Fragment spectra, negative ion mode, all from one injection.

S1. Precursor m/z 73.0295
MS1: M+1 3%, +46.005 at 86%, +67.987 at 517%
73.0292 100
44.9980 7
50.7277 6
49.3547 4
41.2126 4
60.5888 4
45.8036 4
The ion is C3H5O2-. A better scan would help confirm this. Retention 13.9 min. Collision energy 35.

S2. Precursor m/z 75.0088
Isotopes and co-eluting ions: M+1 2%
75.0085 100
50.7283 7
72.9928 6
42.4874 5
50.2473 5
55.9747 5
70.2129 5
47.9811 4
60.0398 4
Ion C2H3O3-, likely [M-H]- of C2H4O3; structure open. Retention 13.9 min. Collision energy 35.

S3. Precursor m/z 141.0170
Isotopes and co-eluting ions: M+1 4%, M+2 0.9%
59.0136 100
Probably not a sample metabolite as such: salt cluster ion, C4H6O4Na-. A better scan would help confirm this. Confidence 0.95. Retention 14.0 min. Collision energy 35.

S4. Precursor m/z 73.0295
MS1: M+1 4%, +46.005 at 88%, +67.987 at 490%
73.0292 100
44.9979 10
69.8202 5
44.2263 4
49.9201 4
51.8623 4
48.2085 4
The ion is C3H5O2-. A better scan would help confirm this. Retention 14.0 min. Collision energy 35.

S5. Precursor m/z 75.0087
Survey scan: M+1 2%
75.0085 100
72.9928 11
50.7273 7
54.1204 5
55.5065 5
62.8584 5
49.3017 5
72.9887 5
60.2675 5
The ion is C2H3O3-. A better scan would help confirm this. Retention 14.0 min. Collision energy 35.

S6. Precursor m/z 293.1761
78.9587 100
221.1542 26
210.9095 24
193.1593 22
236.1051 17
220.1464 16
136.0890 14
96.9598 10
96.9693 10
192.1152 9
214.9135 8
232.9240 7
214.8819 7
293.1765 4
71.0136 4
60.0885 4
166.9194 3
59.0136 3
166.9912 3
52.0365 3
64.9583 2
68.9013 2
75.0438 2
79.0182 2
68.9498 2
Ion C17H25O4-, likely [M-H]- of C17H26O4; structure open. Much of the strong signal is not assigned to this ion. The spectrum may be mixed. Retention 14.0 min. Collision energy 35.

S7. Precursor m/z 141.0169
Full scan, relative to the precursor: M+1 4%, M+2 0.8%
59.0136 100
Probably not a sample metabolite as such: salt cluster ion, C4H6O4Na-. Confidence 0.97. Retention 14.0 min. Collision energy 35.

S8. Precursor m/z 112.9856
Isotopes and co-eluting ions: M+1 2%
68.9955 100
Likely Trifluoroacetic acid, O=C(O)C(F)(F)F (C2HF3O2, [M-H]-). A better scan would help confirm this. Confidence 0.78. Retention 14.1 min. Collision energy 35.
Possible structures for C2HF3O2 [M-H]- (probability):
  Trifluoroacetic acid, O=C(O)C(F)(F)F: 78%
  none of these: 22%
Peak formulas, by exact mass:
  m/z 68.9955 CF3- (loss of CO2)

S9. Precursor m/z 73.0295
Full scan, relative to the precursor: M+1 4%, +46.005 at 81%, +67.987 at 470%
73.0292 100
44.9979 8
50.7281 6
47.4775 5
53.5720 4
The ion is C3H5O2-. A better scan would help confirm this. Retention 14.1 min. Collision energy 35.

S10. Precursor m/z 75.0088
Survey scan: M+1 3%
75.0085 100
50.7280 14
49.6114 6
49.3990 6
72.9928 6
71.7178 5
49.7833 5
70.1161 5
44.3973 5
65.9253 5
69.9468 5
Ion C2H3O3-, likely [M-H]- of C2H4O3; structure open. Retention 14.1 min. Collision energy 35.

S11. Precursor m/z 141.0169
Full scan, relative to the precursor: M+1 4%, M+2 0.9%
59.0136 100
Probably not a sample metabolite as such: salt cluster ion, C4H6O4Na-. Confidence 0.97. Retention 14.1 min. Collision energy 35.

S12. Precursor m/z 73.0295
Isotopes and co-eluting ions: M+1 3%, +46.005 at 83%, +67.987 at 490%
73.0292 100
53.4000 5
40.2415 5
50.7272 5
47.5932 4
The ion is C3H5O2-. A better scan would help confirm this. Retention 14.2 min. Collision energy 35.

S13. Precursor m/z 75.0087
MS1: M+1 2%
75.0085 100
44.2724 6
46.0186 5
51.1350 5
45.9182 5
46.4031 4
The ion is C2H3O3-. A better scan would help confirm this. Retention 14.2 min. Collision energy 35.

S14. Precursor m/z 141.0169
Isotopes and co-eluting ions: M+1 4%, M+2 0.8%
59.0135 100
Probably not a sample metabolite as such: salt cluster ion, C4H6O4Na-. Confidence 0.97. Retention 14.2 min. Collision energy 35.

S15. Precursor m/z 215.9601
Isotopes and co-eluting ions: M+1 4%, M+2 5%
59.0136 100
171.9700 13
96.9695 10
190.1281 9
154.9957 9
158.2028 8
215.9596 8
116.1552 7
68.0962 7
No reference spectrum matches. No formula scored well. Mass differences fit CO2 to 171.9700. Retention 14.2 min. Collision energy 35.

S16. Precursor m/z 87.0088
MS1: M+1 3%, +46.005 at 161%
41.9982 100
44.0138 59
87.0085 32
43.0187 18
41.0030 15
The ion is C3H3O3-. Much of the strong signal is not assigned to this ion. Retention 14.2 min. Collision energy 35.

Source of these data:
Organism or sample type: Homo sapiens
Instrument: Thermo Orbitrap Fusion Lumos Tribrid
Preparation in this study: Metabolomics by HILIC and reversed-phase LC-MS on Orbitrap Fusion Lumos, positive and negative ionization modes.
Material: CAR-T cells
Treatment: untreated control
Method: HILIC negative mode
Health: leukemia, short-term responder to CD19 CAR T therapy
This injection: outcome: Short term responders
Study: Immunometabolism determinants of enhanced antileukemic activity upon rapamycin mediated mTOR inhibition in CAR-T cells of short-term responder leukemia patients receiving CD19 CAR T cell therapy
